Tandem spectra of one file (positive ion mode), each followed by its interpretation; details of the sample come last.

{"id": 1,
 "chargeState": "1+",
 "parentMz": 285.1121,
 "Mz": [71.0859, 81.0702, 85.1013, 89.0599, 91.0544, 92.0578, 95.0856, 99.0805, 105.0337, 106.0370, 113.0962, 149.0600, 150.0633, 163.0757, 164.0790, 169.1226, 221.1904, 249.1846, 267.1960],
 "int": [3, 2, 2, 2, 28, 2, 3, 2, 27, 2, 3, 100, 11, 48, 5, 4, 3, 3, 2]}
[M+H]+ of C17H16O4; best candidate, uncertain: 2-(2-phenylacetyl)oxyethyl benzoate, O=C(Cc1ccccc1)OCCOC(=O)c1ccccc1. (p = 0.52). Observed at 3.6 min.
Peak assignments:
- 163.0757 = C10H11O2+
- 149.0600 = C9H9O2+
- 105.0337 = C7H5O+
- 91.0544 = C7H7+
Candidates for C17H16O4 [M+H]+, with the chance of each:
- 2-(2-phenylacetyl)oxyethyl benzoate, O=C(Cc1ccccc1)OCCOC(=O)c1ccccc1, p=52%
- none of these, p=48%

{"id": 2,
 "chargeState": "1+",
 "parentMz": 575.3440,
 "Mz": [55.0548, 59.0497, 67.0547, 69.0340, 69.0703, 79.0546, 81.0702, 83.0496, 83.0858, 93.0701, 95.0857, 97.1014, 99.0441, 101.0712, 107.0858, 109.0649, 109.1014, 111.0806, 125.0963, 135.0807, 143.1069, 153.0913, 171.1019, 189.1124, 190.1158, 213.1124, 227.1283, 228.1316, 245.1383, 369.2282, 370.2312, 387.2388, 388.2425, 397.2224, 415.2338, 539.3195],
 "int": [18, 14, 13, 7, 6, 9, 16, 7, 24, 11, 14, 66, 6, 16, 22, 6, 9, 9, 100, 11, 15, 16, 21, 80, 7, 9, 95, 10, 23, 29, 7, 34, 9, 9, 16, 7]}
Best ion formula, uncertain: C29H51O11+. Observed at 3.6 min.
Peak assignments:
- 539.3195 = C29H47O9+
- 415.2338 = C21H35O8+
- 397.2224 = C21H33O7+
- 387.2388 = C20H35O7+
- 369.2282 = C20H33O6+
- 245.1383 = C12H21O5+
- 227.1283 = C12H19O4+
- 213.1124 = C11H17O4+
- 189.1124 = C9H17O4+
- 171.1019 = C9H15O3+
- 153.0913 = C9H13O2+
- 143.1069 = C8H15O2+
- 135.0807 = C9H11O+
- 125.0963 = C8H13O+
- 111.0806 = C7H11O+
- 109.1014 = C8H13+
- 109.0649 = C7H9O+
- 107.0858 = C8H11+
- 99.0441 = C5H7O2+
- 97.1014 = C7H13+
- 95.0857 = C7H11+
- 93.0701 = C7H9+
- 83.0858 = C6H11+
- 83.0496 = C5H7O+
- 81.0702 = C6H9+
- 79.0546 = C6H7+
- 69.0703 = C5H9+
- 69.0340 = C4H5O+
- 67.0547 = C5H7+
- 59.0497 = C3H7O+
- 55.0548 = C4H7+

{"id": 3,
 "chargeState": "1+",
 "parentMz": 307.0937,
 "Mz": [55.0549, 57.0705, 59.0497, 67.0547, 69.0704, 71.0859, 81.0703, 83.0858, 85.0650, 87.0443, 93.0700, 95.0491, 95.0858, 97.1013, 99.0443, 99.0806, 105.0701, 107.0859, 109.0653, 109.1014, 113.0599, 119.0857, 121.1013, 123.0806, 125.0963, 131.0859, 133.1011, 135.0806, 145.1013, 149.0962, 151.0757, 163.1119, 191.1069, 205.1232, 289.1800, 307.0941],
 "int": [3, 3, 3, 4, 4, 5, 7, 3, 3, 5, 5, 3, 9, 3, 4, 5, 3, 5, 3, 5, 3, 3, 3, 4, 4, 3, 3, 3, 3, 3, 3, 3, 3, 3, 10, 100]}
C17H16NaO4+; most likely C17H16O4 as [M+Na]+. No structure assigned. (p = 0.74). Observed at 3.6 min.
Peak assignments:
- 307.0941 = C17H16NaO4+ precursor
- 151.0757 = C9H11O2+
- 149.0962 = C10H13O+
- 145.1013 = C11H13+
- 135.0806 = C9H11O+
- 133.1011 = C10H13+
- 131.0859 = C10H11+
- 123.0806 = C8H11O+
- 121.1013 = C9H13+
- 119.0857 = C9H11+
- 113.0599 = C6H9O2+
- 109.0653 = C7H9O+
- 107.0859 = C8H11+
- 105.0701 = C8H9+
- 99.0806 = C6H11O+
- 99.0443 = C5H7O2+
- 95.0858 = C7H11+
- 95.0491 = C6H7O+
- 93.0700 = C7H9+
- 87.0443 = C4H7O2+
- 85.0650 = C5H9O+
- 83.0858 = C6H11+
- 81.0703 = C6H9+
- 71.0859 = C5H11+
- 69.0704 = C5H9+
- 67.0547 = C5H7+
- 59.0497 = C3H7O+
- 57.0705 = C4H9+
- 55.0549 = C4H7+

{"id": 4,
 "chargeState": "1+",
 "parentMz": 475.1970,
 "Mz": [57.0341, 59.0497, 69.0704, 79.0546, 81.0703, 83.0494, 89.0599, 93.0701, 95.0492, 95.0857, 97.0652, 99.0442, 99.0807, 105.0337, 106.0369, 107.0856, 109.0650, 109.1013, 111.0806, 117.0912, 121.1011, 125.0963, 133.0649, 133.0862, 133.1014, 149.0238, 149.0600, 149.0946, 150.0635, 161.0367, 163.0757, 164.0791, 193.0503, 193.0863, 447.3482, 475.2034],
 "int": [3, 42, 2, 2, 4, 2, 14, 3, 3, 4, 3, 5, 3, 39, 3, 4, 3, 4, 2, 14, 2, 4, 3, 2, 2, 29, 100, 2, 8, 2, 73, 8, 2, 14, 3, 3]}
[M+H]+ of C25H30O9; a weak lead is O=C(OCCOCCOCCOCCOCCOC(=O)c1ccccc1)C(=O)c1ccccc1 or something close to it. (p = 0.50). Observed at 3.6 min.
Peak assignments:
- 193.0863 = C11H13O3+
- 163.0757 = C10H11O2+
- 149.0600 = C9H9O2+
- 149.0238 = C8H5O3+
- 125.0963 = C8H13O+
- 117.0912 = C6H13O2+
- 105.0337 = C7H5O+
- 99.0442 = C5H7O2+
- 95.0857 = C7H11+
- 89.0599 = C4H9O2+
- 59.0497 = C3H7O+
Candidates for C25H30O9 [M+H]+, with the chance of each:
- O=C(OCCOCCOCCOCCOCCOC(=O)c1ccccc1)C(=O)c1ccccc1, p=16%
- none of these, p=84%

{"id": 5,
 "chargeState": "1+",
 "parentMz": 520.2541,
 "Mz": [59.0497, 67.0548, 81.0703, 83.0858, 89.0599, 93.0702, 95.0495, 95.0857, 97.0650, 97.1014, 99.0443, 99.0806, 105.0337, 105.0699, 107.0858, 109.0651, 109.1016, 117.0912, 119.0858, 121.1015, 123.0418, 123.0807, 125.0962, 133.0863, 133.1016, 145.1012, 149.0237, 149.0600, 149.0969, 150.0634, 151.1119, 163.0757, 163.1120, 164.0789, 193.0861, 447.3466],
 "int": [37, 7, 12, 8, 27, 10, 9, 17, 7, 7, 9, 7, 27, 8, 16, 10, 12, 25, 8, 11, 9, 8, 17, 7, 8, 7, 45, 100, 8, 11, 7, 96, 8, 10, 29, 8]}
Best ion formula, uncertain: C27H38NO9+. (p = 0.56). Observed at 3.6 min.
Peak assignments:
- 193.0861 = C11H13O3+
- 163.1120 = C11H15O+
- 163.0757 = C10H11O2+
- 151.1119 = C10H15O+
- 149.0969 = C10H13O+
- 149.0600 = C9H9O2+
- 149.0237 = C8H5O3+
- 145.1012 = C11H13+
- 133.1016 = C10H13+
- 133.0863 = C6H13O3+
- 125.0962 = C8H13O+
- 123.0807 = C8H11O+
- 121.1015 = C9H13+
- 119.0858 = C9H11+
- 117.0912 = C6H13O2+
- 109.1016 = C8H13+
- 109.0651 = C7H9O+
- 107.0858 = C8H11+
- 105.0699 = C8H9+
- 105.0337 = C7H5O+
- 99.0806 = C6H11O+
- 99.0443 = C5H7O2+
- 97.1014 = C7H13+
- 97.0650 = C6H9O+
- 95.0857 = C7H11+
- 95.0495 = C6H7O+
- 93.0702 = C7H9+
- 89.0599 = C4H9O2+
- 83.0858 = C6H11+
- 81.0703 = C6H9+
- 67.0548 = C5H7+
- 59.0497 = C3H7O+

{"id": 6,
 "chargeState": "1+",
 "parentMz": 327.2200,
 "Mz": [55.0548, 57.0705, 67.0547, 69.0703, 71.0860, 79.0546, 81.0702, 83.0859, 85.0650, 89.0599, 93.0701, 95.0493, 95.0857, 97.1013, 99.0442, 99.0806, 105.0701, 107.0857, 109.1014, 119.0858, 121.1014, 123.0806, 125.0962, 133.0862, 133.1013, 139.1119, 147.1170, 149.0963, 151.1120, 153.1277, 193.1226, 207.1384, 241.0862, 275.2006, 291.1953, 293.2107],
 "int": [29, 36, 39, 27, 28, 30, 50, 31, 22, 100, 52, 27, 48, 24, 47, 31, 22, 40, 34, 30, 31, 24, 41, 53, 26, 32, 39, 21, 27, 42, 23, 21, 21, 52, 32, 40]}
By mass alone: 147.1170 C11H15+, 133.1013 C10H13+, 121.1014 C9H13+, 119.0858 C9H11+, 109.1014 C8H13+, 107.0857 C8H11+, 105.0701 C8H9+, 97.1013 C7H13+, 95.0857 C7H11+, 93.0701 C7H9+, 89.0599 C4H9O2+, 83.0859 C6H11+, 81.0702 C6H9+, 79.0546 C6H7+, 71.0860 C5H11+, 69.0703 C5H9+, 67.0547 C5H7+, 57.0705 C4H9+, 55.0548 C4H7+. Observed at 3.6 min.

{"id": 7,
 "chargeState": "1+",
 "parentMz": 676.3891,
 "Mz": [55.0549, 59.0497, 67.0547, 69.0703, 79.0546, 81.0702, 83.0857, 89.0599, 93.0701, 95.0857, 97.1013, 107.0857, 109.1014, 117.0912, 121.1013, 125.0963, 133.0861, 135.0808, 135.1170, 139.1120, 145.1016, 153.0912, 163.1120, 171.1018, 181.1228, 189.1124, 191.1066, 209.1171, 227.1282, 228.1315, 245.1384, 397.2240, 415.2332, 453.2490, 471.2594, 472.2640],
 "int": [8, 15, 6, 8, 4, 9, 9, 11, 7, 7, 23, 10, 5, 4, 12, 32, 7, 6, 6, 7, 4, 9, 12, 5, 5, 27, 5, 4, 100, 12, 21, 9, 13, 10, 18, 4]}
By mass alone: 135.1170 C10H15+, 121.1013 C9H13+, 109.1014 C8H13+, 107.0857 C8H11+, 97.1013 C7H13+, 95.0857 C7H11+, 93.0701 C7H9+, 89.0599 C4H9O2+, 83.0857 C6H11+, 81.0702 C6H9+, 69.0703 C5H9+, 67.0547 C5H7+, 59.0497 C3H7O+, 55.0549 C4H7+. Candidate ion formulas, none certain: C33H58NO13+ (96% of fragment height). Observed at 3.6 min.

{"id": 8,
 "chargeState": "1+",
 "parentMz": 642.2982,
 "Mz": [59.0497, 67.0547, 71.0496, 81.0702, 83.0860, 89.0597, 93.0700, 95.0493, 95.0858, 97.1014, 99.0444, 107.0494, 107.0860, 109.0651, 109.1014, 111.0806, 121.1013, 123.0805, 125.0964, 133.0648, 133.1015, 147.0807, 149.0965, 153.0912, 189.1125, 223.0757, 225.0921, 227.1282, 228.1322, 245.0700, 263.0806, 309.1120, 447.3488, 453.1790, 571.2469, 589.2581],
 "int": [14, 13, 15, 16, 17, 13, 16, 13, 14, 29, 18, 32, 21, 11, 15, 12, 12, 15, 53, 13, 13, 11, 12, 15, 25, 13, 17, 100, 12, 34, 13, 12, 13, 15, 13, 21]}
By mass alone: 133.1015 C10H13+, 121.1013 C9H13+, 109.1014 C8H13+, 107.0860 C8H11+, 97.1014 C7H13+, 95.0858 C7H11+, 93.0700 C7H9+, 89.0597 C4H9O2+, 83.0860 C6H11+, 81.0702 C6H9+, 67.0547 C5H7+, 59.0497 C3H7O+. Observed at 3.7 min.

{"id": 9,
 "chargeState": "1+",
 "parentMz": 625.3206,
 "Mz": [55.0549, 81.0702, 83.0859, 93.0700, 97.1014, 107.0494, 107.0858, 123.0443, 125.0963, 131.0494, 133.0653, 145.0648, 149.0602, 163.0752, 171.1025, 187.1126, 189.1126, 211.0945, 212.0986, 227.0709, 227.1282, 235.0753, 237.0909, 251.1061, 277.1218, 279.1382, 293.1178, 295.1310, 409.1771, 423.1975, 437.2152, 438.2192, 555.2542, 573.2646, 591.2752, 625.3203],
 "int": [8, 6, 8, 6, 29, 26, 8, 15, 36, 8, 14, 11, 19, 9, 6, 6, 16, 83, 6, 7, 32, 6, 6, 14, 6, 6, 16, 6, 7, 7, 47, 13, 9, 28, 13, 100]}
By mass alone: 171.1025 C9H15O3+, 107.0858 C8H11+, 97.1014 C7H13+, 93.0700 C7H9+, 83.0859 C6H11+, 81.0702 C6H9+, 55.0549 C4H7+. Observed at 3.7 min.

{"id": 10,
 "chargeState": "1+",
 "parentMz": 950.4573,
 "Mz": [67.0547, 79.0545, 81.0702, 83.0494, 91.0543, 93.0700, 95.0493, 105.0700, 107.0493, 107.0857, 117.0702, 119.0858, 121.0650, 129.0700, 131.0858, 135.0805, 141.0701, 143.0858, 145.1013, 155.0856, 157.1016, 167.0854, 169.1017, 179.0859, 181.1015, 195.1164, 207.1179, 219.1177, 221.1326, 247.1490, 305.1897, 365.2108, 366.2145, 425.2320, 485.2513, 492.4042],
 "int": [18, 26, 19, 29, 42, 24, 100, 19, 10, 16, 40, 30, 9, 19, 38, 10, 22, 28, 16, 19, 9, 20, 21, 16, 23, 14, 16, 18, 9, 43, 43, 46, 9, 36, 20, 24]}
By mass alone: 169.1017 C13H13+, 157.1016 C12H13+, 155.0856 C12H11+, 145.1013 C11H13+, 143.0858 C11H11+, 141.0701 C11H9+, 131.0858 C10H11+, 129.0700 C10H9+, 119.0858 C9H11+, 117.0702 C9H9+, 107.0857 C8H11+, 105.0700 C8H9+, 93.0700 C7H9+, 91.0543 C7H7+, 81.0702 C6H9+, 79.0545 C6H7+, 67.0547 C5H7+. Observed at 3.7 min.

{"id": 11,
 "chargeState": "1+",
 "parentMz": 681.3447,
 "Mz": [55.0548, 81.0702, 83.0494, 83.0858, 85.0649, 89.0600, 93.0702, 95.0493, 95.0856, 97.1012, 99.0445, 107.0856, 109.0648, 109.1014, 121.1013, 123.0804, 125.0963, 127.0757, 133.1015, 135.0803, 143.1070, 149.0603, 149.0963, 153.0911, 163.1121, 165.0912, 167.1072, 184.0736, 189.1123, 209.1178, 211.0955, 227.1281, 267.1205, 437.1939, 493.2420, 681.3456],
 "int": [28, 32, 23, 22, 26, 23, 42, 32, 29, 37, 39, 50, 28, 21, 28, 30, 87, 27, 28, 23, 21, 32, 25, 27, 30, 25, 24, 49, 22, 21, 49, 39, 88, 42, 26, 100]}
By mass alone: 133.1015 C10H13+, 121.1013 C9H13+, 109.1014 C8H13+, 107.0856 C8H11+, 97.1012 C7H13+, 95.0856 C7H11+, 93.0702 C7H9+, 89.0600 C4H9O2+, 83.0858 C6H11+, 81.0702 C6H9+, 55.0548 C4H7+. Observed at 3.7 min.

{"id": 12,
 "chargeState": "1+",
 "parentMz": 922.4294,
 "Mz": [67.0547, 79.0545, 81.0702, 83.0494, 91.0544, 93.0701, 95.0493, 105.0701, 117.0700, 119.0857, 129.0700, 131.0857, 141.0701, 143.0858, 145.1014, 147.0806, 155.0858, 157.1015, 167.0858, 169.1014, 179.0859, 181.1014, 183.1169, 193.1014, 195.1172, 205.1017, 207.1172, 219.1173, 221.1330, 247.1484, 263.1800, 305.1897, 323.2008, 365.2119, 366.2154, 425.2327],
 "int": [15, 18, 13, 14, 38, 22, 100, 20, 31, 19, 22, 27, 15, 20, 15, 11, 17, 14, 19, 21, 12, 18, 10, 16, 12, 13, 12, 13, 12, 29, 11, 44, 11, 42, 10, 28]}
By mass alone: 169.1014 C13H13+, 157.1015 C12H13+, 155.0858 C12H11+, 145.1014 C11H13+, 143.0858 C11H11+, 141.0701 C11H9+, 131.0857 C10H11+, 129.0700 C10H9+, 119.0857 C9H11+, 117.0700 C9H9+, 105.0701 C8H9+, 93.0701 C7H9+, 91.0544 C7H7+, 81.0702 C6H9+, 79.0545 C6H7+, 67.0547 C5H7+. Observed at 3.7 min.

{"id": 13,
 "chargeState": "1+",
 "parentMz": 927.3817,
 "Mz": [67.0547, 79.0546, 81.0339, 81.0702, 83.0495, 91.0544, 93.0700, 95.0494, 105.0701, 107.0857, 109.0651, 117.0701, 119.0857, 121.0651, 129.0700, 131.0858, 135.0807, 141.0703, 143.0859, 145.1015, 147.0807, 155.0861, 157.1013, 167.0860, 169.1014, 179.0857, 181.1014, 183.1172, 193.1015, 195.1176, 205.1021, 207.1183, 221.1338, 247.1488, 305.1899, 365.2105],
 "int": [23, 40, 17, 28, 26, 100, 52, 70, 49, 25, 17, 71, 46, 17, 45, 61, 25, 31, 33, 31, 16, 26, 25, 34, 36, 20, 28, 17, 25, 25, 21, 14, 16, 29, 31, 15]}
By mass alone: 169.1014 C13H13+, 157.1013 C12H13+, 155.0861 C12H11+, 145.1015 C11H13+, 143.0859 C11H11+, 141.0703 C11H9+, 131.0858 C10H11+, 129.0700 C10H9+, 119.0857 C9H11+, 117.0701 C9H9+, 107.0857 C8H11+, 105.0701 C8H9+, 93.0700 C7H9+, 91.0544 C7H7+, 81.0702 C6H9+, 79.0546 C6H7+, 67.0547 C5H7+. Observed at 3.7 min.

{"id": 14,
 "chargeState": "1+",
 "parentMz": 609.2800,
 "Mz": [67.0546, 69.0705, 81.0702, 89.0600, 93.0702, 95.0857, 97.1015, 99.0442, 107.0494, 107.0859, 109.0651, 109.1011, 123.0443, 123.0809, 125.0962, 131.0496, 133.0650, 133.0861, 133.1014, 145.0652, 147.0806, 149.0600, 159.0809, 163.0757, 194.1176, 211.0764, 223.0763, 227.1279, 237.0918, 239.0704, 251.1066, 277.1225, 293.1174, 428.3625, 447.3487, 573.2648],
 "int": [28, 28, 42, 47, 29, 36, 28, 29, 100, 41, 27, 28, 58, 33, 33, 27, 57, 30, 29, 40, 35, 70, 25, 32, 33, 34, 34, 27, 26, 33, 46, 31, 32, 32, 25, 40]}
Best ion formula, uncertain: C38H41O7+. This scan alone may not settle the call. (p = 0.55). Observed at 3.7 min.
Peak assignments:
- 573.2648 = C38H37O5+
- 293.1174 = C19H17O3+
- 277.1225 = C19H17O2+
- 251.1066 = C17H15O2+
- 239.0704 = C15H11O3+
- 237.0918 = C16H13O2+
- 227.1279 = C12H19O4+
- 223.0763 = C15H11O2+
- 211.0764 = C14H11O2+
- 163.0757 = C10H11O2+
- 159.0809 = C11H11O+
- 149.0600 = C9H9O2+
- 147.0806 = C10H11O+
- 145.0652 = C10H9O+
- 133.1014 = C10H13+
- 133.0650 = C9H9O+
- 131.0496 = C9H7O+
- 125.0962 = C8H13O+
- 123.0809 = C8H11O+
- 123.0443 = C7H7O2+
- 109.1011 = C8H13+
- 109.0651 = C7H9O+
- 107.0859 = C8H11+
- 107.0494 = C7H7O+
- 99.0442 = C5H7O2+
- 97.1015 = C7H13+
- 95.0857 = C7H11+
- 93.0702 = C7H9+
- 81.0702 = C6H9+
- 69.0705 = C5H9+
- 67.0546 = C5H7+

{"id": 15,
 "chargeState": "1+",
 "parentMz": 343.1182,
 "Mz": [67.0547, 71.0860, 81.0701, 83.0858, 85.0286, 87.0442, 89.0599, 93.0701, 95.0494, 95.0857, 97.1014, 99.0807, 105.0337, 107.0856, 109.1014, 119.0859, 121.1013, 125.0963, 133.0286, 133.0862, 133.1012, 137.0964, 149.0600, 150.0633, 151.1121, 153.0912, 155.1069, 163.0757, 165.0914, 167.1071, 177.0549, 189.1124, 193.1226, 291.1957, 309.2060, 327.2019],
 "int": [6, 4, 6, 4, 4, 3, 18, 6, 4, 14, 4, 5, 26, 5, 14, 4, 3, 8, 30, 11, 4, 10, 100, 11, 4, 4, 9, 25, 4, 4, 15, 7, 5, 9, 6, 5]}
C19H19O6+; most likely C19H18O6 as [M+H]+. No structure assigned. (p = 0.89). Observed at 3.7 min.
Peak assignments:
- 177.0549 = C10H9O3+
- 165.0914 = C10H13O2+
- 163.0757 = C10H11O2+
- 149.0600 = C9H9O2+
- 137.0964 = C9H13O+
- 133.1012 = C10H13+
- 133.0286 = C8H5O2+
- 125.0963 = C8H13O+
- 119.0859 = C9H11+
- 109.1014 = C8H13+
- 107.0856 = C8H11+
- 105.0337 = C7H5O+
- 99.0807 = C6H11O+
- 97.1014 = C7H13+
- 95.0857 = C7H11+
- 93.0701 = C7H9+
- 89.0599 = C4H9O2+
- 83.0858 = C6H11+
- 81.0701 = C6H9+
- 67.0547 = C5H7+
Candidates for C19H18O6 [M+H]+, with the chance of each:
- 2-[2-(2-oxo-2-phenylacetyl)oxyethoxy]ethyl benzoate, O=C(OCCOCCOC(=O)c1ccccc1)C(=O)c1ccccc1, p=25%
- [3-(2-benzoyloxyethoxy)-3-oxopropyl] benzoate, O=C(CCOC(=O)c1ccccc1)OCCOC(=O)c1ccccc1, p=4%
- none of these, p=71%

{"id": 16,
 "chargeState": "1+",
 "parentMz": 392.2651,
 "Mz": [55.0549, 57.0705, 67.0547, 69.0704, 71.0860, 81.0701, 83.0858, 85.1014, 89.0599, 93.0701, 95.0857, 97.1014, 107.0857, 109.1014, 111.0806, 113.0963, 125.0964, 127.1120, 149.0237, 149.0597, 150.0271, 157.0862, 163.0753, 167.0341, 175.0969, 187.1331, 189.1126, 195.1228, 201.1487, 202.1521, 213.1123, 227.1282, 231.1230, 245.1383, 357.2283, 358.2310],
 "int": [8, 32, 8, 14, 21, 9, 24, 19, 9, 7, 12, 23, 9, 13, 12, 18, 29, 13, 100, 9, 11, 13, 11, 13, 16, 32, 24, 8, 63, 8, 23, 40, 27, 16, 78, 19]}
Best ion formula, uncertain: C19H38NO7+. Observed at 3.7 min.
Peak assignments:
- 357.2283 = C19H33O6+
- 245.1383 = C12H21O5+
- 231.1230 = C11H19O5+
- 213.1123 = C11H17O4+
- 201.1487 = C11H21O3+
- 195.1228 = C8H19O5+
- 189.1126 = C9H17O4+
- 187.1331 = C10H19O3+
- 175.0969 = C8H15O4+
- 167.0341 = C8H7O4+
- 163.0753 = C10H11O2+
- 157.0862 = C8H13O3+
- 149.0597 = C9H9O2+
- 149.0237 = C8H5O3+
- 127.1120 = C8H15O+
- 125.0964 = C8H13O+
- 113.0963 = C7H13O+
- 111.0806 = C7H11O+
- 109.1014 = C8H13+
- 107.0857 = C8H11+
- 97.1014 = C7H13+
- 95.0857 = C7H11+
- 93.0701 = C7H9+
- 89.0599 = C4H9O2+
- 85.1014 = C6H13+
- 83.0858 = C6H11+
- 81.0701 = C6H9+
- 71.0860 = C5H11+
- 69.0704 = C5H9+
- 67.0547 = C5H7+
- 57.0705 = C4H9+
- 55.0549 = C4H7+

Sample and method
Organism: Homo sapiens
Instrument: Q Exactive
Material: feces
Extract: ethanol-water (9:1)
Method: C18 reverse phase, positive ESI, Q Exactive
Keywords: SEED, untargeted metabolomics, fecal
